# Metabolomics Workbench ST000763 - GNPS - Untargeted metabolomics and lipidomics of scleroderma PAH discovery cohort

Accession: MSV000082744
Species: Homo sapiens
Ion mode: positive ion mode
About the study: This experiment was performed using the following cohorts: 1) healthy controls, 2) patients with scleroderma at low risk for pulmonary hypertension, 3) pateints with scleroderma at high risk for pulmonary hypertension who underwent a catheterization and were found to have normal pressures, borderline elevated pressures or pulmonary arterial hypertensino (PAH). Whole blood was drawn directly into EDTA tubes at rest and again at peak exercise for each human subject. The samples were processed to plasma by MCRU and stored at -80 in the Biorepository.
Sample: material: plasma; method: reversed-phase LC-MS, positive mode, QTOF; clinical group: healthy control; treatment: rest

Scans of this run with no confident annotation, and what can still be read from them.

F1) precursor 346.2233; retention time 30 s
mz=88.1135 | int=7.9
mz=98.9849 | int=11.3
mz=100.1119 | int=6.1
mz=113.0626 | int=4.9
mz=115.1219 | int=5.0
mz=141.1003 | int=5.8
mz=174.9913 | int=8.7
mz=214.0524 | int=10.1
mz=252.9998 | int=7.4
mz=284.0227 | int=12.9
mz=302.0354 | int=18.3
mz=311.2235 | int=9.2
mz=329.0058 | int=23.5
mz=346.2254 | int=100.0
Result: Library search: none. No confident formula. By mass alone: 115.1219 C6H15N2+, 100.1119 C6H14N+.

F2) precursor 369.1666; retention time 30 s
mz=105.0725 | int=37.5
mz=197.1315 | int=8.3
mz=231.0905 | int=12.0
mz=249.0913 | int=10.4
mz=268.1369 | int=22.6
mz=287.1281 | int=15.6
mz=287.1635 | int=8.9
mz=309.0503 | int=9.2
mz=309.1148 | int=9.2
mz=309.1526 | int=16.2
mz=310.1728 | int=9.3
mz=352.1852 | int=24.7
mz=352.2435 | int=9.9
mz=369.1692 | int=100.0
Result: Ion formula probably C20H26NaO5+.

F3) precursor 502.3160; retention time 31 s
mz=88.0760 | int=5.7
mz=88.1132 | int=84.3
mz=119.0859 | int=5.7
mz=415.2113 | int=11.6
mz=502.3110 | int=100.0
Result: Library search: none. Ranked ion formulas (unconfirmed): C29H44NO6+ (score 0.61, explains 95%). Assuming C29H44NO6+: main product ions: 415.2113 C24H31O6+, 119.0859 C9H11+.

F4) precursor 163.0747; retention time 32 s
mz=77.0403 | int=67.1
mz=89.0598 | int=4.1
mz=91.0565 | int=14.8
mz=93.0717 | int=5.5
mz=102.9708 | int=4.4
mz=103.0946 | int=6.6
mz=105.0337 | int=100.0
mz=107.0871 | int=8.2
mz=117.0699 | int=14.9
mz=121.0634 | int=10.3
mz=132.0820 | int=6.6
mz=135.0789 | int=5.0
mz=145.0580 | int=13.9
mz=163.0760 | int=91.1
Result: Ion formula probably C10H11O2+. May be an in-source fragment.
Annotated peaks: 105.0337: C7H5O+ (C3H6O lost); 117.0699: C9H9+ (CH2O2 lost); 163.0760: C10H11O2+ precursor

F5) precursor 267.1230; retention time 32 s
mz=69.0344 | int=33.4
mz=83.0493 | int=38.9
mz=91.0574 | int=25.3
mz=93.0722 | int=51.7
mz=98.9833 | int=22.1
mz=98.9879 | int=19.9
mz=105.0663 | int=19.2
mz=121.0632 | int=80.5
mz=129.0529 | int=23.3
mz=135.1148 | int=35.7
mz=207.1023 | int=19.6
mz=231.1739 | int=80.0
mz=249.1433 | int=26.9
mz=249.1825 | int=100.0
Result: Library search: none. No confident formula. Precursor loses C2H4O2 to 207.1023. By mass alone: 69.0344 C4H5O+.

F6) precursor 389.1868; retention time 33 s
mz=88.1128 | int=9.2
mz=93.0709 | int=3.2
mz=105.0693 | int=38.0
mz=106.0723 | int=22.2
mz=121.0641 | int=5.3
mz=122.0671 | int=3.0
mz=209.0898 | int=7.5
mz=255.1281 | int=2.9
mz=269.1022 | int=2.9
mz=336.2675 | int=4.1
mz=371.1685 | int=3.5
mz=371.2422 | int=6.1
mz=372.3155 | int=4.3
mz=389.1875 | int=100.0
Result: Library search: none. No confident formula. By mass alone: 105.0693 C8H9+, 93.0709 C7H9+, 88.1128 C5H14N+.

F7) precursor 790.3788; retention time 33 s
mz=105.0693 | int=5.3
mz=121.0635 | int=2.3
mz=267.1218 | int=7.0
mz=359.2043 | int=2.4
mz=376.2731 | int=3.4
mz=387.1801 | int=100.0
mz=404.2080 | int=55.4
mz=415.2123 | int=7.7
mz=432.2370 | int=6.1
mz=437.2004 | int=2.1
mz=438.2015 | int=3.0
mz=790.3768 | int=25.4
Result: Likely formula C22H26O6 ([2M+NH4]+, ion C44H56NO12+). Another ion of the same compound would help confirm this.
Annotated peaks: 105.0693: C8H9+; 267.1218: C14H19O5+; 387.1801: C22H27O6+; 404.2080: C22H30NO6+; 415.2123: C24H31O6+; 432.2370: C24H34NO6+; 790.3768: C44H56NO12+ precursor

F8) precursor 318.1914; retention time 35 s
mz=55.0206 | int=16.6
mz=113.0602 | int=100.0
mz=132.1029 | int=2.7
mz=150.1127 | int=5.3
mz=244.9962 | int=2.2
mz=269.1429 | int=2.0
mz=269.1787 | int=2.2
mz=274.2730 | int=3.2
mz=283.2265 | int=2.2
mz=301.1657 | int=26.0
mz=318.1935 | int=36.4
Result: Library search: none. Ranked ion formulas (unconfirmed): C15H28NO6+ (score 0.83, explains 57%). Assuming C15H28NO6+: assigned ions: 301.1657 C15H25O6+, 150.1127 C6H16NO3+, 113.0602 C6H9O2+. Precursor loses NH3 to 301.1657.

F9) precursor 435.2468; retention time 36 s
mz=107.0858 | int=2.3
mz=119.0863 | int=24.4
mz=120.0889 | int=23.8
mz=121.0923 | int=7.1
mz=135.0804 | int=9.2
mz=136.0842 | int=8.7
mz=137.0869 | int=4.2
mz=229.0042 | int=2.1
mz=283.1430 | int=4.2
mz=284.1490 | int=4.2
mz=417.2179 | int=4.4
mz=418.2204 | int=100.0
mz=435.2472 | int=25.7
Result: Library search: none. Ranked ion formulas (unconfirmed): C23H35N2O6+ (score 0.61, explains 73%); C21H36N2NaO6+ (score 0.20, explains 78%). Assuming C23H35N2O6+: fragment formulas: 418.2204 C23H32NO6+, 284.1490 C14H22NO5+, 135.0804 C9H11O+, 119.0863 C9H11+. Precursor loses NH3 to 418.2204.

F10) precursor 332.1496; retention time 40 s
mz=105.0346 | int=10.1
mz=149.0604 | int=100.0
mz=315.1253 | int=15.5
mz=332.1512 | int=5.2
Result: Likely Diethylene glycol dibenzoate, O=C(OCCOCCOC(=O)c1ccccc1)c1ccccc1 (C18H18O5, [M+NH4]+). Class: Benzene and substituted derivatives.
Ranked candidates for C18H18O5 [M+NH4]+: Diethylene glycol dibenzoate, O=C(OCCOCCOC(=O)c1ccccc1)c1ccccc1, p=87%; not listed, p=13%
Annotated peaks: 105.0346: C7H5O+ benzoyl; 149.0604: C9H9O2+ (*CCOC(=O)c1ccccc1); 332.1512: C18H22NO5+ precursor

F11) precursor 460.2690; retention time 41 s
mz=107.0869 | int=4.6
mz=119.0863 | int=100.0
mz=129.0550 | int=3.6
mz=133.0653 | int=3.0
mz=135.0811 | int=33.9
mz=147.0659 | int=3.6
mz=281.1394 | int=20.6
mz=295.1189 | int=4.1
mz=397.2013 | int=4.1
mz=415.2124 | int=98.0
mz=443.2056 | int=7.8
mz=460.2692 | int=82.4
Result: Ion formula probably C26H38NO6+.
Annotated peaks: 119.0863: C9H11+; 135.0811: C9H11O+; 281.1394: C15H21O5+ (C11H17NO lost); 295.1189: C15H19O6+ (C11H19N lost); 397.2013: C24H29O5+ (C2H9NO lost); 415.2124: C24H31O6+ (C2H7N lost); 460.2692: C26H38NO6+ precursor

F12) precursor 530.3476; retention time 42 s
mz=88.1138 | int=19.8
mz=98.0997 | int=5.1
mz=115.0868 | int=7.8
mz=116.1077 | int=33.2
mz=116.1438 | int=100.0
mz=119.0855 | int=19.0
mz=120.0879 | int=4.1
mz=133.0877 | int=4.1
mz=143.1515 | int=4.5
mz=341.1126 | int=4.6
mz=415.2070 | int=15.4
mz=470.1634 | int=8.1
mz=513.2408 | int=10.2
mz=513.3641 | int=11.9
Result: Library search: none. No confident formula. By mass alone: 119.0855 C9H11+, 116.1438 C7H18N+, 116.1077 C6H14NO+, 115.0868 C5H11N2O+.

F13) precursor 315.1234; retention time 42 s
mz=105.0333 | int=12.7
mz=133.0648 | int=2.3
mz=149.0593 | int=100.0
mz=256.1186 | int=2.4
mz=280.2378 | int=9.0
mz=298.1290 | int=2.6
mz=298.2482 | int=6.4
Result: Likely Diethylene glycol dibenzoate, O=C(OCCOCCOC(=O)c1ccccc1)c1ccccc1 (C18H18O5, [M+H]+). Class: Benzene and substituted derivatives.
Ranked candidates for C18H18O5 [M+H]+: Diethylene glycol dibenzoate, O=C(OCCOCCOC(=O)c1ccccc1)c1ccccc1, p=87%; not listed, p=13%
Annotated peaks: 105.0333: C7H5O+ benzoyl; 149.0593: C9H9O2+ (*CCOC(=O)c1ccccc1)

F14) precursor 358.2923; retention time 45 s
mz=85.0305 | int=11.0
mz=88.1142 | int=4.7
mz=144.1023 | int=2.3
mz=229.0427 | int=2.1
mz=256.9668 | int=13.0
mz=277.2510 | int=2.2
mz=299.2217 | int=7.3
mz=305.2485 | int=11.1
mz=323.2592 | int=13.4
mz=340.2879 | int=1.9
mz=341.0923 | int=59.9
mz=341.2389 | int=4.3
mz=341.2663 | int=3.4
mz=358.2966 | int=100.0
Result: The ion is C20H40NO4+.

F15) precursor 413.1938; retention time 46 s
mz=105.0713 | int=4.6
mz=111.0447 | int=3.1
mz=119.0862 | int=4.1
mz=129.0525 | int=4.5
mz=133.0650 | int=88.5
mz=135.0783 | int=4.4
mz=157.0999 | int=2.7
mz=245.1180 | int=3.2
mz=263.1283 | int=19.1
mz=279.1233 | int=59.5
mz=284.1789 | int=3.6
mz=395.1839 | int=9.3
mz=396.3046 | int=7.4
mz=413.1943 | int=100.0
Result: Likely formula C24H28O6 ([M+H]+, ion C24H29O6+).
Annotated peaks: 119.0862: C9H11+; 133.0650: C9H9O+; 263.1283: C15H19O4+ (C9H10O2 lost); 279.1233: C15H19O5+ (C9H10O lost); 395.1839: C24H27O5+ (H2O lost); 413.1943: C24H29O6+ precursor
